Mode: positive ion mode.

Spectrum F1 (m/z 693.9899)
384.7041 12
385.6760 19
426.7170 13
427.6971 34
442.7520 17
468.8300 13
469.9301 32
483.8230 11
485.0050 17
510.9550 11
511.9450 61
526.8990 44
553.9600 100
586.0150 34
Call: Likely inorganic or metal-containing ion. (p = 0.65). Elutes at 39.9 min.

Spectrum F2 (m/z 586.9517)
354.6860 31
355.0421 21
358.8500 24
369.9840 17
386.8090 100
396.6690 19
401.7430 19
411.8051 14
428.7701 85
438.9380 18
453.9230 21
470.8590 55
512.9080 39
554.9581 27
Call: Likely inorganic or metal-containing ion. (p = 0.65). Elutes at 39.9 min.

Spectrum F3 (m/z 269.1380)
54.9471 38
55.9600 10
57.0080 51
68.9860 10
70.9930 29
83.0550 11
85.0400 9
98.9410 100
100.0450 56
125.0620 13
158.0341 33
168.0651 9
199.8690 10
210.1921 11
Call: No confident match or formula. Elutes at 39.9 min.

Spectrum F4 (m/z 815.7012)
86.1060 4
125.1420 4
184.0520 100
185.0621 24
186.2220 6 C12H28N+
311.8350 2
356.3510 2
634.4790 3
758.6080 6
Call: Ion formula probably C47H96N2O6P+. (p = 0.57). Elutes at 39.9 min.

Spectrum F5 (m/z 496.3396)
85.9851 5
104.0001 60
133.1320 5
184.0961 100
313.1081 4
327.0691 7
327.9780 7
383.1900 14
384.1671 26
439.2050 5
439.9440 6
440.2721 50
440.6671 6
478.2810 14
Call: Composition C24H51NO7P+; not identified further. This scan alone may not settle the call. Elutes at 39.9 min.

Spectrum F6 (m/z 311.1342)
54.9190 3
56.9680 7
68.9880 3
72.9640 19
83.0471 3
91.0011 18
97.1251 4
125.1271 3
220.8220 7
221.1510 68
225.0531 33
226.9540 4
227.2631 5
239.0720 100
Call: Likely siloxane background ion. This scan alone may not settle the call. (p = 0.93). Elutes at 39.9 min.

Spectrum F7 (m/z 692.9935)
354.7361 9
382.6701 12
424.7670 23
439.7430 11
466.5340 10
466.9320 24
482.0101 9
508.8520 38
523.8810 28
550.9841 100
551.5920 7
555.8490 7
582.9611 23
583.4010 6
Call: Likely inorganic or metal-containing ion. (p = 0.65). Elutes at 39.9 min.

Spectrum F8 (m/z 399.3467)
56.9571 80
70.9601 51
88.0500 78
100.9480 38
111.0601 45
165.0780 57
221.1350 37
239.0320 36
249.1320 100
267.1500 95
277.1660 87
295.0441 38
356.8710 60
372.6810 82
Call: Unknown. Elutes at 39.9 min.

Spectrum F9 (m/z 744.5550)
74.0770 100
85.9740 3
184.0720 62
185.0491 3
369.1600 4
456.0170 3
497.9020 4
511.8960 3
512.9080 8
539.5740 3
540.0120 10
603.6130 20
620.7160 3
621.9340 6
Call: Ion formula probably C41H79NO8P+. Some main peaks are unassigned, so the spectrum may be mixed. Elutes at 39.9 min.

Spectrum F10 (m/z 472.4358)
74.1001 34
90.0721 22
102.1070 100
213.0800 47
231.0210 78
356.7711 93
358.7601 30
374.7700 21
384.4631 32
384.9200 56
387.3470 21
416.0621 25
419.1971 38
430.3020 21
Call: Ion formula probably C28H58NO4+. Some main peaks are unassigned, so the spectrum may be mixed. Elutes at 39.9 min.

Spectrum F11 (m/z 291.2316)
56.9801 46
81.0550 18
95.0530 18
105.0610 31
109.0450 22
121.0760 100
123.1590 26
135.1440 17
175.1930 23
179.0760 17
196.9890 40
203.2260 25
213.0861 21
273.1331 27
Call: No confident match or formula. Elutes at 39.9 min.

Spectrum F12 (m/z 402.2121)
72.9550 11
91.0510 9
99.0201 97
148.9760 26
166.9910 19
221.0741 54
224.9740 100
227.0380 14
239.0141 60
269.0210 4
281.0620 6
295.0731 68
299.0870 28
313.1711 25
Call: Likely siloxane background ion. This scan alone may not settle the call. (p = 0.93). Elutes at 39.9 min.

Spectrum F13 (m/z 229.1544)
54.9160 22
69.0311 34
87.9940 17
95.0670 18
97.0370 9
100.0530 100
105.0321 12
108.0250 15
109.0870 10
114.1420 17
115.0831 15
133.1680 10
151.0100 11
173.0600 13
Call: Ion formula probably C11H21N2O3+. This scan alone may not settle the call. Elutes at 39.9 min.

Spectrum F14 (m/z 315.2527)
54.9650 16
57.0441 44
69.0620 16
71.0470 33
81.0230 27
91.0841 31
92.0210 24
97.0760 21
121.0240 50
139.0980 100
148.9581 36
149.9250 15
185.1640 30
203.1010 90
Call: Composition C18H35O4+; not identified further. This scan alone may not settle the call. Some main peaks are unassigned, so the spectrum may be mixed. Elutes at 39.9 min.

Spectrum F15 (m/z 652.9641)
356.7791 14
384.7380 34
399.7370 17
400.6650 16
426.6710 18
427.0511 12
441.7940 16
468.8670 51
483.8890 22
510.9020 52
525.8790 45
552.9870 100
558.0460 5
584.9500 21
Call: Likely inorganic or metal-containing ion. (p = 0.65). Elutes at 39.9 min.

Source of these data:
Organism: Homo sapiens
Acquired on: Orbitrap Eclipse
Preparation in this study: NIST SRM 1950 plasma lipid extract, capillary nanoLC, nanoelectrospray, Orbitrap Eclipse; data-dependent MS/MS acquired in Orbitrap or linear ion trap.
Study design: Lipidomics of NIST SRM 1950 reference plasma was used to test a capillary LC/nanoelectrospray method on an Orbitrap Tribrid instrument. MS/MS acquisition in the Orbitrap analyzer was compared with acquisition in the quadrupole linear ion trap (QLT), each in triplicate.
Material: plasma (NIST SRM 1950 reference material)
Method: MS/MS in quadrupole linear ion trap
Title: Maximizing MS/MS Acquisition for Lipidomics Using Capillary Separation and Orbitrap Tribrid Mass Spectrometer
